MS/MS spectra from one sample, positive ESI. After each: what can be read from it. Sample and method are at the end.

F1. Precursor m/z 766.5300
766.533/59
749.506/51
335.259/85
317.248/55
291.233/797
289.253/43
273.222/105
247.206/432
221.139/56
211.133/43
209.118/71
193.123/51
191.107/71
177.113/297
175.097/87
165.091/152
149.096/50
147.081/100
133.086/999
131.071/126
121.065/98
Tentatively CCCCCCCCCc1ccc(OCCOCCOCCOCCOCCOCCOCCOCCOCCOCCOCCOCCO)cc1 or a related isomer (C39H72O13, [M+NH4]+). Likely class: Phenol ethers. Confidence 0.53. RT 371 s.
Candidates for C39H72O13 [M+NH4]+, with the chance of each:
- CCCCCCCCCc1ccc(OCCOCCOCCOCCOCCOCCOCCOCCOCCOCCOCCOCCO)cc1, p=0.36
- CCC(C)CCC(CC)c1ccc(OCCOCCOCCOCCOCCOCCOCCOCCOCCOCCOCCOCCO)cc1, p=0.04
- CCCCCCC(C)(C)c1ccc(OCCOCCOCCOCCOCCOCCOCCOCCOCCOCCOCCOCCO)cc1, p=0.03
- something else, p=0.57

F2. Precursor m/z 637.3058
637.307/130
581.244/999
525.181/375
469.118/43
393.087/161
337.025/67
Precursor loses C4H8 to 581.244. Tentative composition C33H51O8P2+. This ion alone may not settle the call. Confidence 0.72. RT 472 s.

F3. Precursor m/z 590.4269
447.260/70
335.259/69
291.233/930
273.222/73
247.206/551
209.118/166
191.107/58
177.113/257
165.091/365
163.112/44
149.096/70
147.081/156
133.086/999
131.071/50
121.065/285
Tentatively CCCCCCCCCc1ccc(OCCOCCOCCOCCOCCOCCOCCOCCO)cc1 or a related isomer (C31H56O9, [M+NH4]+). Confidence 0.52. RT 389 s.
Candidates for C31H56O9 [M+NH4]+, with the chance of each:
- CCCCCCCCCc1ccc(OCCOCCOCCOCCOCCOCCOCCOCCO)cc1, p=0.32
- CCCCCCC(C)(C)c1ccc(OCCOCCOCCOCCOCCOCCOCCOCCO)cc1, p=0.06
- CCC(C)CCC(CC)c1ccc(OCCOCCOCCOCCOCCOCCOCCOCCO)cc1, p=0.04
- CCCCC(CCCC)c1ccc(OCCOCCOCCOCCOCCOCCOCCOCCO)cc1, p=0.04
- CCCCCC(C)(CC)c1ccc(OCCOCCOCCOCCOCCOCCOCCOCCO)cc1, p=0.03
- something else, p=0.51

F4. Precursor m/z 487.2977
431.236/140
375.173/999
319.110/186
Precursor loses C4H8 to 431.236. Tentatively CC(C)(C)c1cc2c(c(C(C)(C)C)c1)OP(=O)(O)Oc1c(cc(C(C)(C)C)cc1C(C)(C)C)C2 (C29H43O4P, [M+H]+). Likely class: Organic phosphoric acids and derivatives. Confidence 0.54. RT 308 s.
Candidates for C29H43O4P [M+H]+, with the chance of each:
- CC(C)(C)c1cc2c(c(C(C)(C)C)c1)OP(=O)(O)Oc1c(cc(C(C)(C)C)cc1C(C)(C)C)C2, p=0.54
- CC(C)(C)c1ccc2c(C(C)(C)C)c1Cc1c(C(C)(C)C)ccc(c1C(C)(C)C)OP(=O)(O)O2, p=0.04
- COP1(=O)Oc2c(cc(C(C)(C)C)cc2C(C)(C)C)-c2cc(C(C)(C)C)cc(C(C)(C)C)c2O1, p=0.04
- CC(C)(C)c1cc2c(c(C(C)(C)C)c1)Cc1c(cc(C(C)(C)C)cc1C(C)(C)C)OP(=O)(O)O2, p=0.04
- something else, p=0.34

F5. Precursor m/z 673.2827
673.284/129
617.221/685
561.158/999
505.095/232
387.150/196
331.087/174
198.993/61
Precursor loses C4H8 to 617.221. Formula candidates: C33H46NaO13+ 0.19. RT 410 s.

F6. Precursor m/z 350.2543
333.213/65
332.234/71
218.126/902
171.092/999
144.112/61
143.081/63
Small ions: 143.081 C6H11N2O2+. RT 422 s.

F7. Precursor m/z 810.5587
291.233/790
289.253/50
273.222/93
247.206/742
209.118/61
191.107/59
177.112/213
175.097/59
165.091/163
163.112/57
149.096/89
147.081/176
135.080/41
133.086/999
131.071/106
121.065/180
Tentatively CCCCCCCCCc1ccc(OCCOCCOCCOCCOCCOCCOCCOCCOCCOCCOCCOCCOCCO)cc1 or a related isomer (C41H76O14, [M+NH4]+). Likely class: Phenol ethers. Confidence 0.53. RT 369 s.
Candidates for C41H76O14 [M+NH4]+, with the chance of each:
- CCCCCCCCCc1ccc(OCCOCCOCCOCCOCCOCCOCCOCCOCCOCCOCCOCCOCCO)cc1, p=0.38
- CCC(C)CCC(CC)c1ccc(OCCOCCOCCOCCOCCOCCOCCOCCOCCOCCOCCOCCOCCO)cc1, p=0.06
- CCCCCCC(C)(C)c1ccc(OCCOCCOCCOCCOCCOCCOCCOCCOCCOCCOCCOCCOCCO)cc1, p=0.05
- CCCCCC(C)(CC)c1ccc(OCCOCCOCCOCCOCCOCCOCCOCCOCCOCCOCCOCCOCCO)cc1, p=0.04
- something else, p=0.47

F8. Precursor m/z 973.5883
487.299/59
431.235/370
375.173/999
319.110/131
Tentative composition C58H87O8P2+. Confidence 0.83. RT 356 s.
Candidates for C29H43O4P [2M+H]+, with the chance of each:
- CC(C)(C)c1cc2c(c(C(C)(C)C)c1)OP(=O)(O)Oc1c(cc(C(C)(C)C)cc1C(C)(C)C)C2, p=0.30
- something else, p=0.70

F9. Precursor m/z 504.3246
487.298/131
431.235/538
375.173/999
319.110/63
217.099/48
Precursor loses NH3 to 487.298. Tentative composition C29H47NO4P+. Confidence 0.59. RT 298 s.
Candidates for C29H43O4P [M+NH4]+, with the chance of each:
- CC(C)(C)c1cc2c(c(C(C)(C)C)c1)OP(=O)(O)Oc1c(cc(C(C)(C)C)cc1C(C)(C)C)C2, p=0.47
- something else, p=0.53

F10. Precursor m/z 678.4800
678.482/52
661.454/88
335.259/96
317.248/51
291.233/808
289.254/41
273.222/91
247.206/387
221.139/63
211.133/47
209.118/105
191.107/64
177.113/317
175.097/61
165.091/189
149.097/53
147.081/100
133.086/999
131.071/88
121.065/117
Tentatively CCCCCCCCCc1ccc(OCCOCCOCCOCCOCCOCCOCCOCCOCCOCCO)cc1 or a related isomer (C35H64O11, [M+NH4]+). Likely class: Phenol ethers. Confidence 0.53. RT 380 s.
Candidates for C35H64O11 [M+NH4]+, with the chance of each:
- CCCCCCCCCc1ccc(OCCOCCOCCOCCOCCOCCOCCOCCOCCOCCO)cc1, p=0.34
- CC(C)CC(C)CC(C)c1ccc(OCCOCCOCCOCCOCCOCCOCCOCCOCCOCCO)cc1, p=0.06
- CCC(C)CCC(CC)c1ccc(OCCOCCOCCOCCOCCOCCOCCOCCOCCOCCO)cc1, p=0.06
- CCCCCCC(C)(C)c1ccc(OCCOCCOCCOCCOCCOCCOCCOCCOCCOCCO)cc1, p=0.04
- CC(C)CCCCCCc1ccc(OCCOCCOCCOCCOCCOCCOCCOCCOCCOCCO)cc1, p=0.03
- something else, p=0.47

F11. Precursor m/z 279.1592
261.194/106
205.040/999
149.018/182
Composition C16H23O4+; not identified further. A better scan would help confirm this. Some main peaks are unassigned, so the spectrum may be mixed. RT 366 s.

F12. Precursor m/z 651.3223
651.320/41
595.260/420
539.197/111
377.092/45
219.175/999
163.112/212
Precursor loses C4H8 to 595.260. Small ions: 163.112 C11H15O+. Formula candidates: C30H51O15+ 0.82. If right, neutral C30H50O15, [M+H]+. RT 424 s.

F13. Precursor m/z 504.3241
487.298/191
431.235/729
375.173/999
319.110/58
Precursor loses NH3 to 487.298. Tentative composition C29H47NO4P+. Confidence 0.59. RT 327 s.
Candidates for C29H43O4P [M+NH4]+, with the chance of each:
- CC(C)(C)c1cc2c(c(C(C)(C)C)c1)OP(=O)(O)Oc1c(cc(C(C)(C)C)cc1C(C)(C)C)C2, p=0.47
- something else, p=0.53

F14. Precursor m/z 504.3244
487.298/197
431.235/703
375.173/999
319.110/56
Precursor loses NH3 to 487.298. Tentative composition C29H47NO4P+. Confidence 0.59. RT 354 s.
Candidates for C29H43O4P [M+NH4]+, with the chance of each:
- CC(C)(C)c1cc2c(c(C(C)(C)C)c1)OP(=O)(O)Oc1c(cc(C(C)(C)C)cc1C(C)(C)C)C2, p=0.47
- something else, p=0.53

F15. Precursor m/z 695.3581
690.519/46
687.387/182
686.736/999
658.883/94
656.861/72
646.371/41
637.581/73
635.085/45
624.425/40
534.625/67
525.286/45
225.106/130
Tentative composition C35H57N2O8P2+. This ion alone may not settle the call. Some main peaks are unassigned, so the spectrum may be mixed. RT 477 s.

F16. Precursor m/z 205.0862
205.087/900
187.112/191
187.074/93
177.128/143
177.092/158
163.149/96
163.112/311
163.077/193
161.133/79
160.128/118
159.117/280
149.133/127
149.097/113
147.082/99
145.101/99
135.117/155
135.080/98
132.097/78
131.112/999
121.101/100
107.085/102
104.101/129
Precursor loses CO to 177.092, C2H2O to 163.077. Tentative composition C12H13O3+. A better scan would help confirm this. RT 465 s.

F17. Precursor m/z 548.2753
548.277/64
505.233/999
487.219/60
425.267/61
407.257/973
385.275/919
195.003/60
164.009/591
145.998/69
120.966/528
Precursor loses C2H8NO4P to 407.257. Tentatively the lipid LPE 22:6 (C27H44NO7P, [M+Na]+). Confidence 0.66. RT 390 s.

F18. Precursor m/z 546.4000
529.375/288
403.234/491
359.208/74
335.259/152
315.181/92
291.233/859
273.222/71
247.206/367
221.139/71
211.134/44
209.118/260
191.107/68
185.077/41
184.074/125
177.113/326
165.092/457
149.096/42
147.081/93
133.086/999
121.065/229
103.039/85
Precursor loses NH3 to 529.375. Tentatively CCCCCCCCCc1ccc(OCCOCCOCCOCCOCCOCCOCCO)cc1 or a related isomer (C29H52O8, [M+NH4]+). Confidence 0.51. RT 393 s.
Candidates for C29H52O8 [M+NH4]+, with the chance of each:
- CCCCCCCCCc1ccc(OCCOCCOCCOCCOCCOCCOCCO)cc1, p=0.21
- CCCCCCC(C)(C)c1ccc(OCCOCCOCCOCCOCCOCCOCCO)cc1, p=0.17
- something else, p=0.62

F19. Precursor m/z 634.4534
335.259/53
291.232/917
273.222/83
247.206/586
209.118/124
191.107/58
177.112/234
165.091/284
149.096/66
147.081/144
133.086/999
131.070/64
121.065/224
Tentatively Nonoxynol-9, CCCCCCCCCc1ccc(OCCOCCOCCOCCOCCOCCOCCOCCOCCO)cc1 (C33H60O10, [M+NH4]+). Confidence 0.52. RT 385 s.
Candidates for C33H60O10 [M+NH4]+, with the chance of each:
- Nonoxynol-9, CCCCCCCCCc1ccc(OCCOCCOCCOCCOCCOCCOCCOCCOCCO)cc1, p=0.52
- CCC(C)CCC(CC)c1ccc(OCCOCCOCCOCCOCCOCCOCCOCCOCCO)cc1, p=0.07
- CCC(C)CC(C)(CC)c1ccc(OCCOCCOCCOCCOCCOCCOCCOCCOCCO)cc1, p=0.06
- CCCCCCC(C)(C)c1ccc(OCCOCCOCCOCCOCCOCCOCCOCCOCCO)cc1, p=0.05
- something else, p=0.30

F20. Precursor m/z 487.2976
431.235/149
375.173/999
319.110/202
Precursor loses C4H8 to 431.235. Tentatively CC(C)(C)c1cc2c(c(C(C)(C)C)c1)OP(=O)(O)Oc1c(cc(C(C)(C)C)cc1C(C)(C)C)C2 (C29H43O4P, [M+H]+). Likely class: Organic phosphoric acids and derivatives. Confidence 0.54. RT 336 s.
Candidates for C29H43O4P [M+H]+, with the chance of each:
- CC(C)(C)c1cc2c(c(C(C)(C)C)c1)OP(=O)(O)Oc1c(cc(C(C)(C)C)cc1C(C)(C)C)C2, p=0.54
- CC(C)(C)c1ccc2c(C(C)(C)C)c1Cc1c(C(C)(C)C)ccc(c1C(C)(C)C)OP(=O)(O)O2, p=0.04
- COP1(=O)Oc2c(cc(C(C)(C)C)cc2C(C)(C)C)-c2cc(C(C)(C)C)cc(C(C)(C)C)c2O1, p=0.04
- CC(C)(C)c1cc2c(c(C(C)(C)C)c1)Cc1c(cc(C(C)(C)C)cc1C(C)(C)C)OP(=O)(O)O2, p=0.04
- something else, p=0.34

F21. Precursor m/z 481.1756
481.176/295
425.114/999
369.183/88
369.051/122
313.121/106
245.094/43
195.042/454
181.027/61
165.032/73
Precursor loses C4H8 to 425.114. Formula candidates: C20H35O9P2+ 0.48; C25H31NaO6P+ 0.18. RT 325 s.

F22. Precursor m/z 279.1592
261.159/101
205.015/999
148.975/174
Composition C16H23O4+; not identified further. A better scan would help confirm this. Some main peaks are unassigned, so the spectrum may be mixed. RT 450 s.

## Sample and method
Organism: Homo sapiens
Acquired on: LTQ Velos ETD
Clinical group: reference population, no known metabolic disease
Method: LC-MS/MS lipidomics, positive mode
Material: cerebrospinal fluid
Study: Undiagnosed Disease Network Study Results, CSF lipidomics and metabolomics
